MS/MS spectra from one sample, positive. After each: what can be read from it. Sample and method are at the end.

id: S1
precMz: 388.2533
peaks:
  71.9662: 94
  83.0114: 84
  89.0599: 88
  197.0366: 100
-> Best ion formula, uncertain: C16H38NO9+. Retention 224 s. Energy setting: 50.

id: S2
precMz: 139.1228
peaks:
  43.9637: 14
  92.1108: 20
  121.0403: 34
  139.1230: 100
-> The ion is C8H15N2+. A better scan would help confirm this. Retention 224 s. Energy setting: 50.

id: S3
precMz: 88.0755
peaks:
  43.0178: 18  # C2H3O+ (loss of C2H7N)
  46.9457: 12
  70.0653: 31  # C4H8N+ (loss of H2O)
  71.9857: 13
  88.0755: 100  # C4H10NO+ (precursor)
-> Likely formula C4H9NO ([M+H]+, ion C4H10NO+). Retention 224 s. Energy setting: 50.
Candidates for C4H9NO [M+H]+, with the chance of each: 2-(1-Aziridinyl)ethanol, OCCN1CC1 32%; 3-aminobut-3-en-2-ol, C=C(N)C(C)O 6%; (1-methylaziridin-2-yl)methanol, CN1CC1CO 5%; none of these 57%

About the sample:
Source: Homo sapiens (uninfected)
Acquired on: Thermo Orbitrap Exploris 240
Time: 8 h
Material: red blood cells
Health: uninfected
Treatment: vehicle (DMSO)
Sample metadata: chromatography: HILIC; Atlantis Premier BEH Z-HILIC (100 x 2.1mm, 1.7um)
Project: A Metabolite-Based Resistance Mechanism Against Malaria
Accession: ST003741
